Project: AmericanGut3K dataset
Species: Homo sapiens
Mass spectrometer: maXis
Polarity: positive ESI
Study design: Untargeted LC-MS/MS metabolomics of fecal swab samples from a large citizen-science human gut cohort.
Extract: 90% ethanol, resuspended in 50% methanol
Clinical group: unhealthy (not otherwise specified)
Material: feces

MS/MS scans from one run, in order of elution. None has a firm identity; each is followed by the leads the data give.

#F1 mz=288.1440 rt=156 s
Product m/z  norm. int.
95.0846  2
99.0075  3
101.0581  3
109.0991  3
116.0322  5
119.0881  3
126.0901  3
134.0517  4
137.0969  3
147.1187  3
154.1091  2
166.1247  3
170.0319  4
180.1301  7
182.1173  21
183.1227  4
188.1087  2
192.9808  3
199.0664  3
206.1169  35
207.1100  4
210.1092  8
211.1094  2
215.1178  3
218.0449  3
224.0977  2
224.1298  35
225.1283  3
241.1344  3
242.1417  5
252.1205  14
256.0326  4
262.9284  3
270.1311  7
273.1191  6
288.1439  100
Ion formula probably C13H22NO6+. A better scan would help confirm this.

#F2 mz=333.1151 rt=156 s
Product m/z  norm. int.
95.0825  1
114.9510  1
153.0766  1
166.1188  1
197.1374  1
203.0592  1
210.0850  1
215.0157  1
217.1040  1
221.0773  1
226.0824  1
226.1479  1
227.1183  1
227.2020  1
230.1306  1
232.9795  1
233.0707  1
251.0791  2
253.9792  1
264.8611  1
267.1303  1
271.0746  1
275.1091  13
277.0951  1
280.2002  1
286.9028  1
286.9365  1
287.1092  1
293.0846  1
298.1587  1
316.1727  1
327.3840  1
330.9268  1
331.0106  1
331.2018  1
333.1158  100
Ion formula probably C12H22NaO9+. Confidence 0.55.

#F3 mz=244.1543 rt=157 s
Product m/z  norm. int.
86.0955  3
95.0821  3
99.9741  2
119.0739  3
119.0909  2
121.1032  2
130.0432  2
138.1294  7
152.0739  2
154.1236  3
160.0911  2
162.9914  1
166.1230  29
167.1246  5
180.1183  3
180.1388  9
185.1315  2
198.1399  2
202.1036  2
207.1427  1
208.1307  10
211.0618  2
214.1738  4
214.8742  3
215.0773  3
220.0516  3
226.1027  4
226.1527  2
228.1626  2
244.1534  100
Losses from the precursor: CH2O2 + H2O to 180.1388. Ion formula probably C12H22NO4+.

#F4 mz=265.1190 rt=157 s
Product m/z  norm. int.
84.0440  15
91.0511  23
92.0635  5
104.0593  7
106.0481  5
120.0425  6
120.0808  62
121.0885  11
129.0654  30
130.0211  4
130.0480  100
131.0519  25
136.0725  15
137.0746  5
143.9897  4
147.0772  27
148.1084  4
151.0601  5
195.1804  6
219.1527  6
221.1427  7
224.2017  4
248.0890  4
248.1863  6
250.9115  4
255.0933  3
Composition C13H17N2O4+; not identified further. A better scan would help confirm this.

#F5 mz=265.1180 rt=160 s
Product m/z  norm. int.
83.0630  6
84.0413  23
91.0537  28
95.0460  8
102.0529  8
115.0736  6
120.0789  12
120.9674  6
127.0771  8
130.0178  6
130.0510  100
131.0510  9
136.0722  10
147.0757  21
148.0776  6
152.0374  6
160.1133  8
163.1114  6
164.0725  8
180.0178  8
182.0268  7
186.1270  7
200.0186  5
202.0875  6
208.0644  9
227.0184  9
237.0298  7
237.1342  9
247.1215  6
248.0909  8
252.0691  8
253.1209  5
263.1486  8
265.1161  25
Composition C13H17N2O4+; not identified further.

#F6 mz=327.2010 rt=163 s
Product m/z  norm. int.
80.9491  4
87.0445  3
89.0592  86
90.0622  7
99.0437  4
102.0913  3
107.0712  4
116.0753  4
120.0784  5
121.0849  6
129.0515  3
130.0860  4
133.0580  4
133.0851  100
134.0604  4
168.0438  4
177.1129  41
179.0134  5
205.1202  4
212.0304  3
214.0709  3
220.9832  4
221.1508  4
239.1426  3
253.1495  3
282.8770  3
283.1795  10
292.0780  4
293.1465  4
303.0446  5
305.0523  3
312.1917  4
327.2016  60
Likely heptaethylene glycol, OCCOCCOCCOCCOCCOCCOCCO (C14H30O8, [M+H]+). A better scan would help confirm this. Confidence 0.79.
Ranked candidates for C14H30O8 [M+H]+: 79% heptaethylene glycol, OCCOCCOCCOCCOCCOCCOCCO; 21% other

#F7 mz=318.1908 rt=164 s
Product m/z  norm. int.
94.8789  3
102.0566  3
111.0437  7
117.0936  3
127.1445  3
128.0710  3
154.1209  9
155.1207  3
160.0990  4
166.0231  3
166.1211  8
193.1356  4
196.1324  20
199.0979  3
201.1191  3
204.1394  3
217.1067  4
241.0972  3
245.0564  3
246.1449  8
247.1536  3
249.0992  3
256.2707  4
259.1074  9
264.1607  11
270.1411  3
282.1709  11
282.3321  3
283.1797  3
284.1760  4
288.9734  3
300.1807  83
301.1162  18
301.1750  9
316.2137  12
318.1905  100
Ion formula probably C15H28NO6+. Confidence 0.80.

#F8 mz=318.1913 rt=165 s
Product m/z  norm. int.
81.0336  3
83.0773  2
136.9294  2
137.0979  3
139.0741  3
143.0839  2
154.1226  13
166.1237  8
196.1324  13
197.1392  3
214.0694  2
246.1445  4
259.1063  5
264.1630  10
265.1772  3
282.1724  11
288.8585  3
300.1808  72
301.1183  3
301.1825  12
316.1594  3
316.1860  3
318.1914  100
Losses from the precursor: H2O to 300.1808. Ion formula probably C15H28NO6+. A better scan would help confirm this. Confidence 0.78.

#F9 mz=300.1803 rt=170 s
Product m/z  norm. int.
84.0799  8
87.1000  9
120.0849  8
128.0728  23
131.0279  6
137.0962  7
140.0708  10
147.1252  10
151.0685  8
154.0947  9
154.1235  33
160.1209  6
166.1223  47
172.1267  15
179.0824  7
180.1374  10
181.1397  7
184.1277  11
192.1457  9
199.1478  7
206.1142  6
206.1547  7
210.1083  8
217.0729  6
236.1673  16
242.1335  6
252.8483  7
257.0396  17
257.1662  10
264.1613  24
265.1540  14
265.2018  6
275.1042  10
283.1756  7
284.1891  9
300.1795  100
Ion formula probably C15H26NO5+.

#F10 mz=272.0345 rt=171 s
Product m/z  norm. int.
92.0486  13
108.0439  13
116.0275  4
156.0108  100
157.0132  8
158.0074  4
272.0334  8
Low-mass fragments fit 108.0439 C6H6NO+, 92.0486 C6H6N+. Candidate ion formulas, none certain: C7H15NO6PS+ (88% of fragment height). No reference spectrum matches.

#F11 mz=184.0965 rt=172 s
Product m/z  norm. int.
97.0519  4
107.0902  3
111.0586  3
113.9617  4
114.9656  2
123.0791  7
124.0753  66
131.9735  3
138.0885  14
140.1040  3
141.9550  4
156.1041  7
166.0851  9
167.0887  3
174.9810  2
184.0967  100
Losses from the precursor: H2O to 166.0851, C2H4O2 to 124.0753. Ion C9H14NO3+, likely [M+H]+ of C9H13NO3; structure open. A better scan would help confirm this. Confidence 0.85.
Ranked candidates for C9H13NO3 [M+H]+: 6% CC1(C)OC(=O)C2C(=O)NCCC21; 4% O=C(O)CC12CCCN1C(=O)CC2 (in silico); 90% other

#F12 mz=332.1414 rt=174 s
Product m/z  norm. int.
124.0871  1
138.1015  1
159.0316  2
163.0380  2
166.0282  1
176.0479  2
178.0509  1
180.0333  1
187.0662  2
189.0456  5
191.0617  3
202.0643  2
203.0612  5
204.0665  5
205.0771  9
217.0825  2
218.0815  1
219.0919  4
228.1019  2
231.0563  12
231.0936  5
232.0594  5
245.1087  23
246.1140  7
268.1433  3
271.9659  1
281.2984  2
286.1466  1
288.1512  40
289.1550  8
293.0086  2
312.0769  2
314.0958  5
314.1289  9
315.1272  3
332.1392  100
Losses from the precursor: H2O to 314.1289, CO2 to 288.1512. Ion C17H19FN3O3+, likely [M+H]+ of C17H18FN3O3; structure open.

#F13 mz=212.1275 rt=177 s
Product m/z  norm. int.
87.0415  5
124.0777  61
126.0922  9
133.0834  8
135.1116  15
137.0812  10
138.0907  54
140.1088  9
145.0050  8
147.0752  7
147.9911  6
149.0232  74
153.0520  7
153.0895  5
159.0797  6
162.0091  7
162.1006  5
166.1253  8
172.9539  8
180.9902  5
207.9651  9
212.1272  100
Ion formula probably C11H18NO3+. A better scan would help confirm this.

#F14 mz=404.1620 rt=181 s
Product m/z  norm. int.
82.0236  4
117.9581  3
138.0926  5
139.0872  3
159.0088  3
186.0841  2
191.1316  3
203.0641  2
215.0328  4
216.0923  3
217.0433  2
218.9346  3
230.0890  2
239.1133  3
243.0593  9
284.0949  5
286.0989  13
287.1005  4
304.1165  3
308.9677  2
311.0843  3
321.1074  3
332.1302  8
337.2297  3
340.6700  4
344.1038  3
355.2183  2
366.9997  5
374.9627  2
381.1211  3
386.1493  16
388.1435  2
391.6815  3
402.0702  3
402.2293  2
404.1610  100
Losses from the precursor: H2O to 386.1493. Candidate ion formulas, none certain: C20H23FN3O5+ (60% of fragment height). The first would be C20H22FN3O5 as [M+H]+. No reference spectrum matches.

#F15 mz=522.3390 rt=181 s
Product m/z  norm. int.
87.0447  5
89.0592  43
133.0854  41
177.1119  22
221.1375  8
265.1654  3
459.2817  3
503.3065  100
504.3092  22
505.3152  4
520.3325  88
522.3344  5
Tentatively undecaethylene glycol, OCCOCCOCCOCCOCCOCCOCCOCCOCCOCCOCCO (C22H46O12, [M+NH4]+). What was isolated is the M+2 isotope of that ion. Confidence 0.53.
